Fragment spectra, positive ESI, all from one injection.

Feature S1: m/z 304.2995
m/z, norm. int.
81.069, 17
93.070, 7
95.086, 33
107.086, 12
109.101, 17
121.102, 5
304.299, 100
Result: Tentative composition C21H38N+. Observed at 645 s.
Assigned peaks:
m/z 81.069 C6H9+
m/z 93.070 C7H9+
m/z 95.086 C7H11+
m/z 107.086 C8H11+
m/z 109.101 C8H13+
m/z 121.102 C9H13+
m/z 304.299 C21H38N+ precursor

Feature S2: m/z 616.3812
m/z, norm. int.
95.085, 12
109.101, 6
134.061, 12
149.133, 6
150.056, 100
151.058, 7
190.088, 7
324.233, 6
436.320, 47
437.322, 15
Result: Neutral losses: C6H12O6 to 436.320. Low-mass fragments fit 149.133 C11H17+, 109.101 C8H13+, 95.085 C7H11+. Observed at 678 s.

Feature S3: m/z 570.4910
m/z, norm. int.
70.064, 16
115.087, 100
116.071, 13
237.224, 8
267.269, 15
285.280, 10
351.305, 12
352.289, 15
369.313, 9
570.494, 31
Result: Ion C33H65N2O5+, likely [M+H]+ of C33H64N2O5; structure open. The selected precursor is its M+1 isotope peak. Observed at 1045 s.

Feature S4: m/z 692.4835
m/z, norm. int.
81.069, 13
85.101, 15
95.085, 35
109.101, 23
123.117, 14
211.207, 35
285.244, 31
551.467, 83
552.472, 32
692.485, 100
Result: Tentatively CCCCCCCCCCCCCC(=O)NCCOP(=O)(O)OCC(COC(=O)CCCCCCCCCCCC)OC(=O)CCC or a related isomer (C36H70NO9P, [M+H]+). Likely class: Glycerophospholipids. Observed at 1126 s.
Assigned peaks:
m/z 81.069 C6H9+
m/z 85.101 C6H13+
m/z 95.085 C7H11+
m/z 109.101 C8H13+
m/z 123.117 C9H15+
m/z 211.207 C14H27O+
m/z 285.244 C17H33O3+
m/z 551.467 C34H63O5+
m/z 692.485 C36H71NO9P+ precursor

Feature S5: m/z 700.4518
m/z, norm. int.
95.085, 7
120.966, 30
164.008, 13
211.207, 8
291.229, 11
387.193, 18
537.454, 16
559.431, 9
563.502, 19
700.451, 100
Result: Tentative composition C35H68NNaO9P+. Observed at 1050 s.
Assigned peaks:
m/z 95.085 C7H11+
m/z 164.008 C2H8NNaO4P+
m/z 211.207 C14H27O+
m/z 291.229 C17H32NaO2+
m/z 537.454 C33H61O5+
m/z 563.502 C34H68NaO4+
m/z 700.451 C35H68NNaO9P+ precursor

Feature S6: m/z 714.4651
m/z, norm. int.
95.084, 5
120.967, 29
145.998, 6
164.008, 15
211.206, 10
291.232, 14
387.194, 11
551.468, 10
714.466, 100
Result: Tentative composition C36H70NNaO9P+. This ion alone may not settle the call. Observed at 1129 s.
Assigned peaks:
m/z 145.998 C2H6NNaO3P+
m/z 164.008 C2H8NNaO4P+
m/z 211.206 C14H27O+
m/z 291.232 C19H31O2+
m/z 714.466 C36H70NNaO9P+ precursor

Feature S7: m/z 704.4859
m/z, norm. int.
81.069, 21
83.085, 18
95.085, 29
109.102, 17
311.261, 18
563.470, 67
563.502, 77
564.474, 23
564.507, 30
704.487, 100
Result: Ion C37H71NO9P+, likely [M+H]+ of C37H70NO9P; structure open. Likely class: Glycerophospholipids. Observed at 1074 s.
Assigned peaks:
m/z 81.069 C6H9+
m/z 83.085 C6H11+
m/z 95.085 C7H11+
m/z 109.102 C8H13+
m/z 311.261 C22H33N+•
m/z 563.470 C35H63O5+
m/z 563.502 C36H67O4+
m/z 704.487 C37H71NO9P+ precursor

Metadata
Species: Burkholderia
Instrument: impact
Medium: LB
Time: 24 h
Strain: Burkholderia thailandensis E264
Extract: ethyl acetate
Project: Burkholderia trimethoprim LB
Keywords: Burkholderia, Trimethoprim
